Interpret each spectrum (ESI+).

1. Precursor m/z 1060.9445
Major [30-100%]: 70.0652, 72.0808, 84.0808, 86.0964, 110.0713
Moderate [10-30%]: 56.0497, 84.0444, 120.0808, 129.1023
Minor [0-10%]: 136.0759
Low-mass fragments fit 110.0713 C5H8N3+, 86.0964 C5H12N+, 84.0808 C5H10N+, 84.0444 C4H6NO+, 72.0808 C4H10N+, 70.0652 C4H8N+, 56.0497 C3H6N+. Commonly read as 110.0713 (histidine immonium), 86.0964 (leucine or isoleucine immonium), 84.0808 (lysine or pipecolate immonium), though other structures fit. Observed at 5.1 min.

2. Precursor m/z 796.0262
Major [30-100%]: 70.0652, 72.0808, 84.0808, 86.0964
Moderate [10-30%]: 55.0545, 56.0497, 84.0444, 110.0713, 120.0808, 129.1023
Low-mass fragments fit 110.0713 C5H8N3+, 86.0964 C5H12N+, 84.0808 C5H10N+, 84.0444 C4H6NO+, 72.0808 C4H10N+, 70.0652 C4H8N+, 56.0497 C3H6N+, 55.0545 C4H7+. Commonly read as 110.0713 (histidine immonium), 86.0964 (leucine or isoleucine immonium), 84.0808 (lysine or pipecolate immonium), though other structures fit. Observed at 5.1 min.

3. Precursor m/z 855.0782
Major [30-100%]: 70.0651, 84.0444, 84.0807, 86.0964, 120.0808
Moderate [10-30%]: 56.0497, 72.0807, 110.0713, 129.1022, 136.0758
Low-mass fragments fit 110.0713 C5H8N3+, 86.0964 C5H12N+, 84.0807 C5H10N+, 84.0444 C4H6NO+, 72.0807 C4H10N+, 70.0651 C4H8N+, 56.0497 C3H6N+. Commonly read as 110.0713 (histidine immonium), 86.0964 (leucine or isoleucine immonium), 84.0807 (lysine or pipecolate immonium), though other structures fit. Observed at 5.2 min.

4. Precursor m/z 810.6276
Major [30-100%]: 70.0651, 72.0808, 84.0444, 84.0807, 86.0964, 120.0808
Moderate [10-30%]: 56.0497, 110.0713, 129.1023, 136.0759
Low-mass fragments fit 110.0713 C5H8N3+, 86.0964 C5H12N+, 84.0807 C5H10N+, 84.0444 C4H6NO+, 72.0808 C4H10N+, 70.0651 C4H8N+, 56.0497 C3H6N+. Commonly read as 110.0713 (histidine immonium), 84.0807 (lysine or pipecolate immonium), 84.0444 (glutamate or glutamine fragment), though other structures fit. Observed at 5.1 min.

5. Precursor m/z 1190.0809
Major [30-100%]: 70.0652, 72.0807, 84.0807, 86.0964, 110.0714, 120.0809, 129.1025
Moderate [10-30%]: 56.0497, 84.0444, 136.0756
Low-mass fragments fit 110.0714 C5H8N3+, 86.0964 C5H12N+, 84.0807 C5H10N+, 84.0444 C4H6NO+, 72.0807 C4H10N+, 70.0652 C4H8N+, 56.0497 C3H6N+. Commonly read as 110.0714 (histidine immonium), 86.0964 (leucine or isoleucine immonium), 84.0807 (lysine or pipecolate immonium), though other structures fit. Observed at 5.2 min.

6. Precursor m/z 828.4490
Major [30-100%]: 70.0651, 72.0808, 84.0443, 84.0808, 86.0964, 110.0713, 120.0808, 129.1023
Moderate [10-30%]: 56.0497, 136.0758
Low-mass fragments fit 110.0713 C5H8N3+, 86.0964 C5H12N+, 84.0808 C5H10N+, 84.0443 C4H6NO+, 72.0808 C4H10N+, 70.0651 C4H8N+, 56.0497 C3H6N+. Commonly read as 110.0713 (histidine immonium), 86.0964 (leucine or isoleucine immonium), 84.0808 (lysine or pipecolate immonium), though other structures fit. Observed at 5.2 min.

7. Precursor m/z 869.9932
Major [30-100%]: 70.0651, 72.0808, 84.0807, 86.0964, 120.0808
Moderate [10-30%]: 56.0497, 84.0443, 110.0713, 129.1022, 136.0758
Low-mass fragments fit 110.0713 C5H8N3+, 86.0964 C5H12N+, 84.0807 C5H10N+, 84.0443 C4H6NO+, 72.0808 C4H10N+, 70.0651 C4H8N+, 56.0497 C3H6N+. Commonly read as 110.0713 (histidine immonium), 86.0964 (leucine or isoleucine immonium), 84.0807 (lysine or pipecolate immonium), though other structures fit. Observed at 5.2 min.

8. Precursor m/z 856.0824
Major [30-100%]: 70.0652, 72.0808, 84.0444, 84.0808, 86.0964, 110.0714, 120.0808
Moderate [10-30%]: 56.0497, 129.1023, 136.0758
Low-mass fragments fit 110.0714 C5H8N3+, 86.0964 C5H12N+, 84.0808 C5H10N+, 84.0444 C4H6NO+, 72.0808 C4H10N+, 70.0652 C4H8N+, 56.0497 C3H6N+. Commonly read as 110.0714 (histidine immonium), 86.0964 (leucine or isoleucine immonium), 84.0808 (lysine or pipecolate immonium), though other structures fit. Observed at 5.1 min.

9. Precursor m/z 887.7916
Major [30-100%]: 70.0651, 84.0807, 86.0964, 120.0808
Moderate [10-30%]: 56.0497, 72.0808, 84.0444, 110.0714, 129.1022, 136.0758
Low-mass fragments fit 110.0714 C5H8N3+, 86.0964 C5H12N+, 84.0807 C5H10N+, 84.0444 C4H6NO+, 72.0808 C4H10N+, 70.0651 C4H8N+, 56.0497 C3H6N+. Commonly read as 110.0714 (histidine immonium), 86.0964 (leucine or isoleucine immonium), 84.0807 (lysine or pipecolate immonium), though other structures fit. Observed at 5.2 min.

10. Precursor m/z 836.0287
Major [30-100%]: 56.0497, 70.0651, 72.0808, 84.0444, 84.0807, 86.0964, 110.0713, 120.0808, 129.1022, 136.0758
Low-mass fragments fit 110.0713 C5H8N3+, 86.0964 C5H12N+, 84.0807 C5H10N+, 84.0444 C4H6NO+, 72.0808 C4H10N+, 70.0651 C4H8N+, 56.0497 C3H6N+. Commonly read as 110.0713 (histidine immonium), 86.0964 (leucine or isoleucine immonium), 84.0807 (lysine or pipecolate immonium), though other structures fit. Observed at 5.2 min.

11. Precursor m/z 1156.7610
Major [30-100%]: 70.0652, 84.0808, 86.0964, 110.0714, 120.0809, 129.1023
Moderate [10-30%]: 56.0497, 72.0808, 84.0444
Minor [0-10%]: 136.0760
Low-mass fragments fit 110.0714 C5H8N3+, 86.0964 C5H12N+, 84.0808 C5H10N+, 84.0444 C4H6NO+, 72.0808 C4H10N+, 70.0652 C4H8N+, 56.0497 C3H6N+. Commonly read as 110.0714 (histidine immonium), 86.0964 (leucine or isoleucine immonium), 84.0808 (lysine or pipecolate immonium), though other structures fit. Observed at 5.1 min.

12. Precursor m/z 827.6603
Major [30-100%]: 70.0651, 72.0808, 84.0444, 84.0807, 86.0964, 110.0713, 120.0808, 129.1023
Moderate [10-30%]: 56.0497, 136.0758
Low-mass fragments fit 110.0713 C5H8N3+, 86.0964 C5H12N+, 84.0807 C5H10N+, 84.0444 C4H6NO+, 72.0808 C4H10N+, 70.0651 C4H8N+, 56.0497 C3H6N+. Commonly read as 110.0713 (histidine immonium), 86.0964 (leucine or isoleucine immonium), 84.0807 (lysine or pipecolate immonium), though other structures fit. Observed at 5.2 min.

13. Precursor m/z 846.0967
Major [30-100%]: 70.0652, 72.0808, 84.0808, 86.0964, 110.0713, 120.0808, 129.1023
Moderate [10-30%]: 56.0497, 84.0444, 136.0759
Low-mass fragments fit 110.0713 C5H8N3+, 86.0964 C5H12N+, 84.0808 C5H10N+, 84.0444 C4H6NO+, 72.0808 C4H10N+, 70.0652 C4H8N+, 56.0497 C3H6N+. Commonly read as 110.0713 (histidine immonium), 86.0964 (leucine or isoleucine immonium), 84.0808 (lysine or pipecolate immonium), though other structures fit. Observed at 5.1 min.

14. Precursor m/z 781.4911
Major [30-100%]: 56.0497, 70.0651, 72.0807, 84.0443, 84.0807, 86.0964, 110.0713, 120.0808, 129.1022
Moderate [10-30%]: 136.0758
Low-mass fragments fit 110.0713 C5H8N3+, 86.0964 C5H12N+, 84.0807 C5H10N+, 84.0443 C4H6NO+, 72.0807 C4H10N+, 70.0651 C4H8N+, 56.0497 C3H6N+. Commonly read as 110.0713 (histidine immonium), 86.0964 (leucine or isoleucine immonium), 84.0807 (lysine or pipecolate immonium), though other structures fit. Observed at 5.2 min.

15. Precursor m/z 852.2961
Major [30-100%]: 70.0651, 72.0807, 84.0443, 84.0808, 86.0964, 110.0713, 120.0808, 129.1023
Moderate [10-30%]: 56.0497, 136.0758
Low-mass fragments fit 110.0713 C5H8N3+, 86.0964 C5H12N+, 84.0808 C5H10N+, 84.0443 C4H6NO+, 72.0807 C4H10N+, 70.0651 C4H8N+, 56.0497 C3H6N+. Commonly read as 110.0713 (histidine immonium), 86.0964 (leucine or isoleucine immonium), 84.0808 (lysine or pipecolate immonium), though other structures fit. Observed at 5.2 min.

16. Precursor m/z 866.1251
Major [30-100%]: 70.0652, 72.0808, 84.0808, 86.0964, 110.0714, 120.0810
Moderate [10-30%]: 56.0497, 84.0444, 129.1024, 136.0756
Low-mass fragments fit 110.0714 C5H8N3+, 86.0964 C5H12N+, 84.0808 C5H10N+, 84.0444 C4H6NO+, 72.0808 C4H10N+, 70.0652 C4H8N+, 56.0497 C3H6N+. Commonly read as 110.0714 (histidine immonium), 86.0964 (leucine or isoleucine immonium), 84.0808 (lysine or pipecolate immonium), though other structures fit. Observed at 5.1 min.

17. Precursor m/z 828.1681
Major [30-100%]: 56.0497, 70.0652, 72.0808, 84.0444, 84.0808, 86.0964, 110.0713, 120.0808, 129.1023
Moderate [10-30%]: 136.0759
Low-mass fragments fit 110.0713 C5H8N3+, 86.0964 C5H12N+, 84.0808 C5H10N+, 84.0444 C4H6NO+, 72.0808 C4H10N+, 70.0652 C4H8N+, 56.0497 C3H6N+. Commonly read as 110.0713 (histidine immonium), 86.0964 (leucine or isoleucine immonium), 84.0808 (lysine or pipecolate immonium), though other structures fit. Observed at 5.2 min.

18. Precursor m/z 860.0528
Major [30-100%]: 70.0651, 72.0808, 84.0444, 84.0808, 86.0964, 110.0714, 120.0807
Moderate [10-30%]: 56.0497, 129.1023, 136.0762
Low-mass fragments fit 110.0714 C5H8N3+, 86.0964 C5H12N+, 84.0808 C5H10N+, 84.0444 C4H6NO+, 72.0808 C4H10N+, 70.0651 C4H8N+, 56.0497 C3H6N+. Commonly read as 110.0714 (histidine immonium), 84.0808 (lysine or pipecolate immonium), 84.0444 (glutamate or glutamine fragment), though other structures fit. Observed at 5.1 min.

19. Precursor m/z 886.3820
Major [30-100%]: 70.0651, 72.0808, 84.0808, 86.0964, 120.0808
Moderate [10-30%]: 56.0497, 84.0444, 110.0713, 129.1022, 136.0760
Low-mass fragments fit 110.0713 C5H8N3+, 86.0964 C5H12N+, 84.0808 C5H10N+, 84.0444 C4H6NO+, 72.0808 C4H10N+, 70.0651 C4H8N+, 56.0497 C3H6N+. Commonly read as 110.0713 (histidine immonium), 86.0964 (leucine or isoleucine immonium), 84.0808 (lysine or pipecolate immonium), though other structures fit. Observed at 5.1 min.

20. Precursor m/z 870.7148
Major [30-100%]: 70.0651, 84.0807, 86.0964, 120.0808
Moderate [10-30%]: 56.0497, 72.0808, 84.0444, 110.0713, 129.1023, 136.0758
Low-mass fragments fit 110.0713 C5H8N3+, 86.0964 C5H12N+, 84.0807 C5H10N+, 84.0444 C4H6NO+, 72.0808 C4H10N+, 70.0651 C4H8N+, 56.0497 C3H6N+. Commonly read as 110.0713 (histidine immonium), 86.0964 (leucine or isoleucine immonium), 84.0807 (lysine or pipecolate immonium), though other structures fit. Observed at 5.2 min.

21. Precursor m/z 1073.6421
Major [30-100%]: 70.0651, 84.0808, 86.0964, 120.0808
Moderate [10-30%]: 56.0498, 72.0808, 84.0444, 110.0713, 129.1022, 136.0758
Low-mass fragments fit 110.0713 C5H8N3+, 86.0964 C5H12N+, 84.0808 C5H10N+, 84.0444 C4H6NO+, 72.0808 C4H10N+, 70.0651 C4H8N+, 56.0498 C3H6N+. Commonly read as 110.0713 (histidine immonium), 86.0964 (leucine or isoleucine immonium), 84.0808 (lysine or pipecolate immonium), though other structures fit. Observed at 5.2 min.

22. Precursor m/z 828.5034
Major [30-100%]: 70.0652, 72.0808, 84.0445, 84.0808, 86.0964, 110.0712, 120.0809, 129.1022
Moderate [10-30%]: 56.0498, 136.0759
Low-mass fragments fit 110.0712 C5H8N3+, 86.0964 C5H12N+, 84.0808 C5H10N+, 84.0445 C4H6NO+, 72.0808 C4H10N+, 70.0652 C4H8N+, 56.0498 C3H6N+. Commonly read as 110.0712 (histidine immonium), 86.0964 (leucine or isoleucine immonium), 84.0808 (lysine or pipecolate immonium), though other structures fit. Observed at 5.1 min.

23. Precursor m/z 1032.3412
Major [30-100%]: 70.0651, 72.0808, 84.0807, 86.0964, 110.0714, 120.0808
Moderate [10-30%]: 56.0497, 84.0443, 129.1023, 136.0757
Low-mass fragments fit 110.0714 C5H8N3+, 86.0964 C5H12N+, 84.0807 C5H10N+, 84.0443 C4H6NO+, 72.0808 C4H10N+, 70.0651 C4H8N+, 56.0497 C3H6N+. Commonly read as 110.0714 (histidine immonium), 86.0964 (leucine or isoleucine immonium), 84.0807 (lysine or pipecolate immonium), though other structures fit. Observed at 5.1 min.

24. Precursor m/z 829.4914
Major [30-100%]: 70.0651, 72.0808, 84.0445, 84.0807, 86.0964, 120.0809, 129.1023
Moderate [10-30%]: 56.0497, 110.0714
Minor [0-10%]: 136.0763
Low-mass fragments fit 110.0714 C5H8N3+, 86.0964 C5H12N+, 84.0807 C5H10N+, 84.0445 C4H6NO+, 72.0808 C4H10N+, 70.0651 C4H8N+, 56.0497 C3H6N+. Commonly read as 110.0714 (histidine immonium), 86.0964 (leucine or isoleucine immonium), 84.0807 (lysine or pipecolate immonium), though other structures fit. Observed at 5.2 min.

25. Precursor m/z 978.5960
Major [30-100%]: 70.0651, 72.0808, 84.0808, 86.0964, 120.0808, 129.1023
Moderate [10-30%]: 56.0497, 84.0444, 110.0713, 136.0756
Low-mass fragments fit 110.0713 C5H8N3+, 86.0964 C5H12N+, 84.0808 C5H10N+, 84.0444 C4H6NO+, 72.0808 C4H10N+, 70.0651 C4H8N+, 56.0497 C3H6N+. Commonly read as 110.0713 (histidine immonium), 86.0964 (leucine or isoleucine immonium), 84.0808 (lysine or pipecolate immonium), though other structures fit. Observed at 5.2 min.

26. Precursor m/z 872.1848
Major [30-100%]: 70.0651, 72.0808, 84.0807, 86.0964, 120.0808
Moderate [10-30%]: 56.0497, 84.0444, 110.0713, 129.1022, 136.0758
Low-mass fragments fit 110.0713 C5H8N3+, 86.0964 C5H12N+, 84.0807 C5H10N+, 84.0444 C4H6NO+, 72.0808 C4H10N+, 70.0651 C4H8N+, 56.0497 C3H6N+. Commonly read as 110.0713 (histidine immonium), 86.0964 (leucine or isoleucine immonium), 84.0807 (lysine or pipecolate immonium), though other structures fit. Observed at 5.2 min.

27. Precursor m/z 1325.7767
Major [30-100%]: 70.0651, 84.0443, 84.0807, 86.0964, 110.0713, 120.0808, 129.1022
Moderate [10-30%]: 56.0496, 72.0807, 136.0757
Low-mass fragments fit 110.0713 C5H8N3+, 86.0964 C5H12N+, 84.0807 C5H10N+, 84.0443 C4H6NO+, 72.0807 C4H10N+, 70.0651 C4H8N+, 56.0496 C3H6N+. Commonly read as 110.0713 (histidine immonium), 86.0964 (leucine or isoleucine immonium), 84.0807 (lysine or pipecolate immonium), though other structures fit. Observed at 5.2 min.

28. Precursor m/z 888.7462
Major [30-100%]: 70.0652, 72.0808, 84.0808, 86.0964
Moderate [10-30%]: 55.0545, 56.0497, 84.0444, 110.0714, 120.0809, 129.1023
Low-mass fragments fit 110.0714 C5H8N3+, 86.0964 C5H12N+, 84.0808 C5H10N+, 84.0444 C4H6NO+, 72.0808 C4H10N+, 70.0652 C4H8N+, 56.0497 C3H6N+, 55.0545 C4H7+. Commonly read as 110.0714 (histidine immonium), 86.0964 (leucine or isoleucine immonium), 84.0808 (lysine or pipecolate immonium), though other structures fit. Observed at 5.1 min.

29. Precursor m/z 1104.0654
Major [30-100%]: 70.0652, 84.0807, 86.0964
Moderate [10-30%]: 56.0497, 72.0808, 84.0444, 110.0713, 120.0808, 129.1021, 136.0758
Low-mass fragments fit 110.0713 C5H8N3+, 86.0964 C5H12N+, 84.0807 C5H10N+, 84.0444 C4H6NO+, 72.0808 C4H10N+, 70.0652 C4H8N+, 56.0497 C3H6N+. Commonly read as 110.0713 (histidine immonium), 86.0964 (leucine or isoleucine immonium), 84.0807 (lysine or pipecolate immonium), though other structures fit. Observed at 5.1 min.

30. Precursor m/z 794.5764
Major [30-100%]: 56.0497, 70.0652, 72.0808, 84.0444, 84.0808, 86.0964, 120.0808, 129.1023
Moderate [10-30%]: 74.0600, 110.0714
Low-mass fragments fit 110.0714 C5H8N3+, 86.0964 C5H12N+, 84.0808 C5H10N+, 84.0444 C4H6NO+, 74.0600 C3H8NO+, 72.0808 C4H10N+, 70.0652 C4H8N+, 56.0497 C3H6N+. Commonly read as 110.0714 (histidine immonium), 86.0964 (leucine or isoleucine immonium), 84.0808 (lysine or pipecolate immonium), though other structures fit. Observed at 5.1 min.

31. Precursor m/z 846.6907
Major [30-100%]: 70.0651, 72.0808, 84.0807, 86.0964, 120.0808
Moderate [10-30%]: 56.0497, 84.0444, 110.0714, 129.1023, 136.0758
Low-mass fragments fit 110.0714 C5H8N3+, 86.0964 C5H12N+, 84.0807 C5H10N+, 84.0444 C4H6NO+, 72.0808 C4H10N+, 70.0651 C4H8N+, 56.0497 C3H6N+. Commonly read as 110.0714 (histidine immonium), 86.0964 (leucine or isoleucine immonium), 84.0807 (lysine or pipecolate immonium), though other structures fit. Observed at 5.2 min.

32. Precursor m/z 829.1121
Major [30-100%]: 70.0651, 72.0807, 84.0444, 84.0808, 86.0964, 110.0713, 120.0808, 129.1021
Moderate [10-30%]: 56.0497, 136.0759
Low-mass fragments fit 110.0713 C5H8N3+, 86.0964 C5H12N+, 84.0808 C5H10N+, 84.0444 C4H6NO+, 72.0807 C4H10N+, 70.0651 C4H8N+, 56.0497 C3H6N+. Commonly read as 110.0713 (histidine immonium), 86.0964 (leucine or isoleucine immonium), 84.0808 (lysine or pipecolate immonium), though other structures fit. Observed at 5.1 min.

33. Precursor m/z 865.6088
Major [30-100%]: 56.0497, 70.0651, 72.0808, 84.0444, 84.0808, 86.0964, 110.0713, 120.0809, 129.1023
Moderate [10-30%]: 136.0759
Low-mass fragments fit 110.0713 C5H8N3+, 86.0964 C5H12N+, 84.0808 C5H10N+, 84.0444 C4H6NO+, 72.0808 C4H10N+, 70.0651 C4H8N+, 56.0497 C3H6N+. Commonly read as 110.0713 (histidine immonium), 86.0964 (leucine or isoleucine immonium), 84.0808 (lysine or pipecolate immonium), though other structures fit. Observed at 5.2 min.

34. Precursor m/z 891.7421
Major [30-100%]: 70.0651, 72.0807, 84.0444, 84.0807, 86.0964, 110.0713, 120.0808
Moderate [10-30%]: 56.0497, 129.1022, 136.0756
Low-mass fragments fit 110.0713 C5H8N3+, 86.0964 C5H12N+, 84.0807 C5H10N+, 84.0444 C4H6NO+, 72.0807 C4H10N+, 70.0651 C4H8N+, 56.0497 C3H6N+. Commonly read as 110.0713 (histidine immonium), 86.0964 (leucine or isoleucine immonium), 84.0807 (lysine or pipecolate immonium), though other structures fit. Observed at 5.2 min.

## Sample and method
Organism: Mus musculus
Instrument: Q Exactive
Preparation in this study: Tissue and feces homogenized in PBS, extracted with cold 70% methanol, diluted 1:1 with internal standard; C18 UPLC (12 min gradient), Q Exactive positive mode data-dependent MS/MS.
Material: liver
Extract: 70% methanol
Study: BAAT knockout mouse metabolome
Accession: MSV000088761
